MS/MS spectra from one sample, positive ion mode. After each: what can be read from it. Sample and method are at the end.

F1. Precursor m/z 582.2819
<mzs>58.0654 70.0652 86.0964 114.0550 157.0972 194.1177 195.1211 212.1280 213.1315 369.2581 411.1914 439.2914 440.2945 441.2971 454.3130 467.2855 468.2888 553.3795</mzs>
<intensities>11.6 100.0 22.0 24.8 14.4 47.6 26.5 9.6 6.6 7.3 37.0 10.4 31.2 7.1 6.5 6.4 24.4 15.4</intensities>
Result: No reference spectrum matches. No confident formula. Low-mass fragments fit 157.0972 C7H13N2O2+, 114.0550 C5H8NO2+, 86.0964 C5H12N+, 70.0652 C4H8N+, 58.0654 C3H8N+. Often a marker: 86.0964 (leucine or isoleucine immonium), 70.0652 (proline immonium); isomers are possible. Eluted at 40 s.

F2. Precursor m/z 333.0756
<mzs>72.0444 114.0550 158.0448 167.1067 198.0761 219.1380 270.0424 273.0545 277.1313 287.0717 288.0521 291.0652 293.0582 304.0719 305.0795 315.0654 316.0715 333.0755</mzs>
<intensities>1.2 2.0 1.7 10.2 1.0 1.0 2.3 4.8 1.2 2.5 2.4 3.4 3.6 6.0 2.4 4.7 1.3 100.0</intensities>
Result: Tentative composition C20H13O5+. Eluted at 41 s.

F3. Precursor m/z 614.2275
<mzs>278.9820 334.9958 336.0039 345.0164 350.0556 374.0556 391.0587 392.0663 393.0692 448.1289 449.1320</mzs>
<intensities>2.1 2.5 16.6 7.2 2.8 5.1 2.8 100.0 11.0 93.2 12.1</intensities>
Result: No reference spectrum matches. Candidate ion formulas, none certain: C28H42NO10P2+ (score 0.13, explains 100%). Eluted at 41 s.

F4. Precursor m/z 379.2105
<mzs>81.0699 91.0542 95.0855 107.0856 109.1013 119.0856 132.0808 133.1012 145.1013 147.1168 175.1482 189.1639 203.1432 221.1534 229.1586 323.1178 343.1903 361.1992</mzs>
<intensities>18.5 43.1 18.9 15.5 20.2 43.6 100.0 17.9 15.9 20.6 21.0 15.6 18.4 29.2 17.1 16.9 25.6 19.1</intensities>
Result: Likely formula C21H30O6 ([M+H]+, ion C21H31O6+). Eluted at 41 s.
Annotated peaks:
81.0699: C6H9+
91.0542: C7H7+
95.0855: C7H11+
107.0856: C8H11+
109.1013: C8H13+
119.0856: C9H11+
133.1012: C10H13+
145.1013: C11H13+
147.1168: C11H15+
175.1482: C13H19+
189.1639: C14H21+
203.1432: C14H19O+
221.1534: C14H21O2+
229.1586: C16H21O+
343.1903: C21H27O4+ (2 H2O lost)

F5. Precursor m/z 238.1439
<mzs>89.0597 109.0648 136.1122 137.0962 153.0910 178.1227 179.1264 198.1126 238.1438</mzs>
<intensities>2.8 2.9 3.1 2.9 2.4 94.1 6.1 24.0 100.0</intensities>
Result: Likely formula C13H19NO3 ([M+H]+, ion C13H20NO3+). Eluted at 42 s.
Annotated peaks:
178.1227: C11H16NO+ (C2H4O2 lost)
198.1126: C10H16NO3+ (C3H4 lost)
238.1438: precursor

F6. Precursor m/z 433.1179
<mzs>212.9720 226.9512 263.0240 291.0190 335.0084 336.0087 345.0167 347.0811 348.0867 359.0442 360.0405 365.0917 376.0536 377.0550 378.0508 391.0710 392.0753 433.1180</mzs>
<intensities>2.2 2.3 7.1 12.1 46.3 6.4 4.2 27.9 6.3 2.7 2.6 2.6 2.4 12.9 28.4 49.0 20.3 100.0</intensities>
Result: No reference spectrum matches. No confident formula. Precursor loses C3H6 to 391.0710, C4H8 to 377.0550. Eluted at 42 s.

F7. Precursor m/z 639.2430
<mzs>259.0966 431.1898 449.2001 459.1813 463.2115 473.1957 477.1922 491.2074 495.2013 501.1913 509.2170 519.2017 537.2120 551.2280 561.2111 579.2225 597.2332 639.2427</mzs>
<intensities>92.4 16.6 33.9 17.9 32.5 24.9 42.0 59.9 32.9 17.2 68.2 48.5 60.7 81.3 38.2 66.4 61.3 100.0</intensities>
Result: [M+H]+ of C34H38O12; a weak lead is CC(=O)OC1(C)C(=O)C2=COC3(C=C2C(=C2C(=O)C(C)(OC(C)=O)C(=O)C4=COC5(CCCC(C)O5)CC42)C1=O)CCCC(C)O3 or something close to it. Eluted at 42 s.
Annotated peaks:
259.0966: C15H15O4+
431.1898: C20H31O10+
459.1813: C28H27O6+
463.2115: C28H31O6+
473.1957: C29H29O6+
477.1922: C28H29O7+
491.2074: C29H31O7+
495.2013: C28H31O8+
501.1913: C30H29O7+
509.2170: C29H33O8+
519.2017: C30H31O8+
537.2120: C30H33O9+
551.2280: C31H35O9+ (C3H4O3 lost)
561.2111: C32H33O9+ (C2H6O3 lost)
579.2225: C32H35O10+ (C2H4O2 lost)
597.2332: C32H37O11+ (C2H2O lost)
639.2427: precursor
Chance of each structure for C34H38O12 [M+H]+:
CC(=O)OC1(C)C(=O)C2=COC3(C=C2C(=C2C(=O)C(C)(OC(C)=O)C(=O)C4=COC5(CCCC(C)O5)CC42)C1=O)CCCC(C)O3 (36%)
Cochliodone H, CC(=O)OC1(C)C(=O)C2=COC(CCCC(C)O)=CC2=C(C2=C3CC4(CCCC(C)O4)OC=C3C(=O)C(C)(OC(C)=O)C2=O)C1=O (5%)
Cochliodone E, CC(=O)OC1(C)C(=O)C2=COC(CCCC(C)O)=CC2=C(C2=C3C=C(CCCC(C)O)OC=C3C(=O)C(C)(OC(C)=O)C2=O)C1=O (3%)
something else (56%)

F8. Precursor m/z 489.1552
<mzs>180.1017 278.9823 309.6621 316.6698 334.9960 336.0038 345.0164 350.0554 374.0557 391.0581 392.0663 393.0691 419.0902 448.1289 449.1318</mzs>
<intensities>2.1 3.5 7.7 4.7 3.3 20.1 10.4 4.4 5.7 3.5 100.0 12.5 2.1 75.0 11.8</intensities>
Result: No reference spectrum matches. No confident formula. Eluted at 43 s.

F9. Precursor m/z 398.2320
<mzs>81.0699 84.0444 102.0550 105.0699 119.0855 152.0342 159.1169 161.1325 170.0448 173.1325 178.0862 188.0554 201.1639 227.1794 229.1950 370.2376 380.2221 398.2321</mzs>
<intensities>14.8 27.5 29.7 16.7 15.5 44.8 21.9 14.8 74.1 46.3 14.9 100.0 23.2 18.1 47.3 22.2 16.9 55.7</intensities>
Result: Likely formula C24H31NO4 ([M+H]+, ion C24H32NO4+). Eluted at 43 s.
Annotated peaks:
81.0699: C6H9+
84.0444: C4H6NO+
102.0550: C4H8NO2+
105.0699: C8H9+
119.0855: C9H11+
152.0342: C7H6NO3+
159.1169: C12H15+
161.1325: C12H17+
170.0448: C7H8NO4+
173.1325: C13H17+
178.0862: C10H12NO2+
201.1639: C15H21+
227.1794: C17H23+
229.1950: C17H25+
370.2376: C23H32NO3+ (CO lost)
380.2221: C24H30NO3+ (H2O lost)
398.2321: precursor
Chance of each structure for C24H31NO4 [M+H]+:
Altercrasin E, CC=CC1C=C2C=CC3CC(C)CCC3C2(C)C(=O)C12C(=O)NC(C(C)O)C2=O (15%)
CC=CC=CC1C=CC2CC(C)C=CC2C1(C)C(O)=C1C(=O)NC(C(C)O)C1=O (in silico) (10%)
something else (75%)

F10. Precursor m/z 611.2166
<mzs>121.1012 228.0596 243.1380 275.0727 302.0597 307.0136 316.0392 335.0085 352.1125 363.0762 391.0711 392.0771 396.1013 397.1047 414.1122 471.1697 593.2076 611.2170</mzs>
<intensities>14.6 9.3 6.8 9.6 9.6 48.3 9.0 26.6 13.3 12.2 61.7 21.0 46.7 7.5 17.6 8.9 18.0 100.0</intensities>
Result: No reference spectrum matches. Candidate ion formulas, none certain: C30H35N4O8S+ (score 0.20, explains 97%). Precursor loses H2O to 593.2076. Eluted at 43 s.

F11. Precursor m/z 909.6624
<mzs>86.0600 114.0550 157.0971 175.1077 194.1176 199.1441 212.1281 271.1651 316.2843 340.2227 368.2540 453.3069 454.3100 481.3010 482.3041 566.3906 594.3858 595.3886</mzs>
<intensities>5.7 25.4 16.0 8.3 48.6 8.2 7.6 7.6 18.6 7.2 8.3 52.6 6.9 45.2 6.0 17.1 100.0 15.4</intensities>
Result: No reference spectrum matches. No confident formula. Low-mass fragments fit 157.0971 C7H13N2O2+, 114.0550 C5H8NO2+, 86.0600 C4H8NO+. Eluted at 45 s.

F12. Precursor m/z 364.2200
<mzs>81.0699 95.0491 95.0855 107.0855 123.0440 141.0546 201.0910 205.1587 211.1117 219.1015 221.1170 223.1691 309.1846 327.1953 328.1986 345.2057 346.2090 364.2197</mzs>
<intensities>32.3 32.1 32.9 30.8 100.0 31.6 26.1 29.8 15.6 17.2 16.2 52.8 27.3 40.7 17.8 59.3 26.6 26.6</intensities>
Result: Likely formula C21H30O5 ([M+H]+, ion C21H31O5+). The selected precursor is its M+1 isotope peak. Eluted at 45 s.

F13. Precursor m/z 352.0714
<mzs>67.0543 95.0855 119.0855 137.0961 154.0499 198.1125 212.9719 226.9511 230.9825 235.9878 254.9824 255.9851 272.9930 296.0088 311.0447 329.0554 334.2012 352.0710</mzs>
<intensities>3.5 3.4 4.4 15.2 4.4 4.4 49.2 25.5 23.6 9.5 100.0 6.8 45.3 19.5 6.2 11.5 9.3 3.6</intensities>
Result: Probably not a sample metabolite as such: iron adduct ion, FeC14H20N2O5+. Eluted at 45 s.

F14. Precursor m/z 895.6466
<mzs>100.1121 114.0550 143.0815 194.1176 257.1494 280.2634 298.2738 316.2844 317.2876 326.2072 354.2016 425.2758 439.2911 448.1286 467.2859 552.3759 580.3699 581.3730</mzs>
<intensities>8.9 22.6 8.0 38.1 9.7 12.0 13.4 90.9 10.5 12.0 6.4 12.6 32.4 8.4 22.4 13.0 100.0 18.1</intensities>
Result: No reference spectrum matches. No confident formula. Low-mass fragments fit 143.0815 C6H11N2O2+, 114.0550 C5H8NO2+, 100.1121 C6H14N+. Eluted at 46 s.

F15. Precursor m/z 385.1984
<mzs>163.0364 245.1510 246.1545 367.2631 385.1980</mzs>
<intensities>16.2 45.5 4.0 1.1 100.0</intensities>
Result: Likely formula C21H30O5 ([M+Na]+, ion C21H30NaO5+). Eluted at 46 s.
Annotated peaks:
163.0364: C7H8NaO3+
245.1510: C14H22NaO2+
385.1980: precursor
Chance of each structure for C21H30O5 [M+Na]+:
Talarolutin A, CC1CC(=O)C2=C(O1)OC1(C)CCC3C(C)(C)C(O)CC(=O)C3(C)C1C2 (6%)
CC1CC(=O)C2=C(O1)OC1(C)CCC3(O)C(C)(C)CCC(=O)C3(C)C1C2 (4%)
something else (90%)

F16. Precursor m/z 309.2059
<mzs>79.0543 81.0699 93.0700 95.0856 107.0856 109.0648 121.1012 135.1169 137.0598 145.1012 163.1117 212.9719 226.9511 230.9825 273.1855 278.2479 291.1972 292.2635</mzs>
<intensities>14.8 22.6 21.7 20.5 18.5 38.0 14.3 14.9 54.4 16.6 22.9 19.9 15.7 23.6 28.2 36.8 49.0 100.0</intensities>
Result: Ion formula C18H29O4+; adduct and structure open. Eluted at 46 s.
Annotated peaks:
79.0543: C6H7+
81.0699: C6H9+
93.0700: C7H9+
95.0856: C7H11+
107.0856: C8H11+
109.0648: C7H9O+
135.1169: C10H15+
137.0598: C8H9O2+
145.1012: C11H13+
163.1117: C11H15O+
273.1855: C18H25O2+ (2 H2O lost)

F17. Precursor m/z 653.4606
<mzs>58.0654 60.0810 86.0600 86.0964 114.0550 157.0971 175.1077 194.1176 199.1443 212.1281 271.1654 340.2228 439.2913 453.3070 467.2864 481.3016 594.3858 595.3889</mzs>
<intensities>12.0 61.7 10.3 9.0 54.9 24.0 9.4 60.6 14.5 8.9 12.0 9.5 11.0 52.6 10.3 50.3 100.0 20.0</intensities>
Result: Tentative composition C33H61N6O7+. Eluted at 47 s.
Annotated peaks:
58.0654: C3H8N+
60.0810: C3H10N+
86.0600: C4H8NO+
86.0964: C5H12N+
114.0550: C5H8NO2+
157.0971: C7H13N2O2+
175.1077: C7H15N2O3+
194.1176: C11H16NO2+
199.1443: C10H19N2O2+
212.1281: C11H18NO3+
271.1654: C13H23N2O4+
340.2228: C17H30N3O4+
439.2913: C22H39N4O5+
453.3070: C23H41N4O5+
467.2864: C23H39N4O6+
481.3016: C24H41N4O6+
594.3858: C30H52N5O7+ (C3H9N lost)

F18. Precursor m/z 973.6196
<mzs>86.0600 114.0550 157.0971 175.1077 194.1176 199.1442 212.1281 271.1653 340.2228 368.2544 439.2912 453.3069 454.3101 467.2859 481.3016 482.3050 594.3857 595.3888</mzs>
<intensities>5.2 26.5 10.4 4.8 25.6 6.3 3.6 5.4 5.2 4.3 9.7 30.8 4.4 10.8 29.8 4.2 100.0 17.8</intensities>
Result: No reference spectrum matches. No confident formula. Low-mass fragments fit 157.0971 C7H13N2O2+, 114.0550 C5H8NO2+, 86.0600 C4H8NO+. Eluted at 47 s.

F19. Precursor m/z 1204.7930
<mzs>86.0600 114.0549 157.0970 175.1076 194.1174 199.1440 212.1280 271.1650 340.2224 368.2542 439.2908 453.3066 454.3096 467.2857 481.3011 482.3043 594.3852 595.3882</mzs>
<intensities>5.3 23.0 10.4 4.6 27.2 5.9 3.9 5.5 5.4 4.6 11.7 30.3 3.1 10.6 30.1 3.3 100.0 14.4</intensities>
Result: Likely formula C30H51N5O7 ([2M+NH4]+, ion C60H106N11O14+). This ion alone may not settle the call. Eluted at 47 s.
Annotated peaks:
86.0600: C4H8NO+
114.0549: C5H8NO2+
157.0970: C7H13N2O2+
175.1076: C7H15N2O3+
194.1174: C11H16NO2+
199.1440: C10H19N2O2+
271.1650: C13H23N2O4+
340.2224: C17H30N3O4+
368.2542: C19H34N3O4+

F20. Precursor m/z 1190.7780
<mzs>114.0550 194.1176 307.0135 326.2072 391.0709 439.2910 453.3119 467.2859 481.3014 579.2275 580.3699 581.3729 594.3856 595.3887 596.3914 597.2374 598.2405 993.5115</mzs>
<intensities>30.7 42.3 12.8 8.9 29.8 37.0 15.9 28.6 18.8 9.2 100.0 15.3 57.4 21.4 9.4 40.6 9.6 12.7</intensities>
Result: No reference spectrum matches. No confident formula. Low-mass fragments fit 114.0550 C5H8NO2+. Eluted at 48 s.

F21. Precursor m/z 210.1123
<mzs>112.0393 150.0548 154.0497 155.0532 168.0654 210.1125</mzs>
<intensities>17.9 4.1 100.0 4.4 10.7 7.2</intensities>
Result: Likely formula C11H15NO3 ([M+H]+, ion C11H16NO3+). Eluted at 49 s.
Annotated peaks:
112.0393: C5H6NO2+ (C6H10O lost)
150.0548: C8H8NO2+ (C3H8O lost)
154.0497: C7H8NO3+ (C4H8 lost)
168.0654: C8H10NO3+ (C3H6 lost)
210.1125: precursor

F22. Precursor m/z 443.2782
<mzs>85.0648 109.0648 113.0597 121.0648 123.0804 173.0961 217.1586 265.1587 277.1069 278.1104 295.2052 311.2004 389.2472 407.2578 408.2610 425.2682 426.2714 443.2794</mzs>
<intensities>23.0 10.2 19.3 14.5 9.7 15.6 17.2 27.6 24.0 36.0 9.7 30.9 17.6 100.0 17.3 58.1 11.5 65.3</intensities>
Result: Likely formula C27H38O5 ([M+H]+, ion C27H39O5+). Eluted at 50 s.
Annotated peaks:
85.0648: C5H9O+
109.0648: C7H9O+
113.0597: C6H9O2+
121.0648: C8H9O+
123.0804: C8H11O+
173.0961: C12H13O+
217.1586: C15H21O+
265.1587: C19H21O+
277.1069: C15H17O5+
295.2052: C21H27O+
311.2004: C21H27O2+
389.2472: C27H33O2+ (3 H2O lost)
407.2578: C27H35O3+ (2 H2O lost)
425.2682: C27H37O4+ (H2O lost)
443.2794: precursor
Chance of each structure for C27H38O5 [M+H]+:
CC1CCC2(OC1)OC1CC3C4CC=C5CC(=O)CCC5(C)C4CC(=O)C3(C)C1(O)C2C (13%)
something else (87%)

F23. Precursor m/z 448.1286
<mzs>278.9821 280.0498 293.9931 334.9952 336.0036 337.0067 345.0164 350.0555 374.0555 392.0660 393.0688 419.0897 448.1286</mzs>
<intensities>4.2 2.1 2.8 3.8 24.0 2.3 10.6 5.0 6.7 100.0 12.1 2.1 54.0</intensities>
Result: Likely metal adduct ion. Eluted at 50 s.

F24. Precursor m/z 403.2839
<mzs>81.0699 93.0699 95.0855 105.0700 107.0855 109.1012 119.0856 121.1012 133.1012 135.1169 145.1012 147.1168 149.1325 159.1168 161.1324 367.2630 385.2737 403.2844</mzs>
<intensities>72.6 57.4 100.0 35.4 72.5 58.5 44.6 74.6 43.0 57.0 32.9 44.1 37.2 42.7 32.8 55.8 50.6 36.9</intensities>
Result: [M+H]+ of C25H38O4; best candidate, uncertain: terpestacin, CC1=CCC2(C)C(=O)C(O)=C(C(C)CO)C2CC=C(C)C(O)CCC(C)=CCC1. Eluted at 51 s.
Annotated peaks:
81.0699: C6H9+
93.0699: C7H9+
95.0855: C7H11+
105.0700: C8H9+
107.0855: C8H11+
109.1012: C8H13+
119.0856: C9H11+
133.1012: C10H13+
135.1169: C10H15+
145.1012: C11H13+
147.1168: C11H15+
149.1325: C11H17+
159.1168: C12H15+
161.1324: C12H17+
367.2630: C25H35O2+ (2 H2O lost)
385.2737: C25H37O3+ (H2O lost)
403.2844: precursor
Chance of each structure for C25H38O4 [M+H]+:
terpestacin, CC1=CCC2(C)C(=O)C(O)=C(C(C)CO)C2CC=C(C)C(O)CCC(C)=CCC1 (51%)
something else (49%)

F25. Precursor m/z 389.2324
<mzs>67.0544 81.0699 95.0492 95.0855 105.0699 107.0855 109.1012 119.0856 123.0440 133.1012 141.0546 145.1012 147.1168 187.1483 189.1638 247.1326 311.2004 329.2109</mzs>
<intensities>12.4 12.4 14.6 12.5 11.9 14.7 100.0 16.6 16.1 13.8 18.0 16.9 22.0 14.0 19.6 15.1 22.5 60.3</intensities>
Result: Likely formula C23H32O5 ([M+H]+, ion C23H33O5+). Eluted at 51 s.
Annotated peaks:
67.0544: C5H7+
81.0699: C6H9+
95.0492: C6H7O+
95.0855: C7H11+
105.0699: C8H9+
107.0855: C8H11+
109.1012: C8H13+
119.0856: C9H11+
123.0440: C7H7O2+
133.1012: C10H13+
141.0546: C7H9O3+
145.1012: C11H13+
147.1168: C11H15+
187.1483: C14H19+
189.1638: C14H21+
247.1326: C15H19O3+
311.2004: C21H27O2+ (C2H6O3 lost)
329.2109: C21H29O3+ (C2H4O2 lost)
Chance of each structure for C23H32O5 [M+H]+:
Tricycloalternarene b, CC(=O)OCC(C)=CCCC(C)C1=CCC2(C)OC3=C(CC12)C(=O)C(O)CC3 (11%)
CC(=O)OC(C)(C)C=CCC(C)C1=CCC2(C)OC3=C(CC12)C(=O)C(O)CC3 (in silico) (4%)
CC(=O)OCC(C)=CCCC(C)C1=CCC2(C)OC3=C(CC12)C(=O)CCC3O (in silico) (4%)
something else (81%)

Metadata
Acquired on: Q Exactive
This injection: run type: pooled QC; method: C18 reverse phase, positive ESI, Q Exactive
Data set: Chemical and Genetic Fungal Diversity
Repository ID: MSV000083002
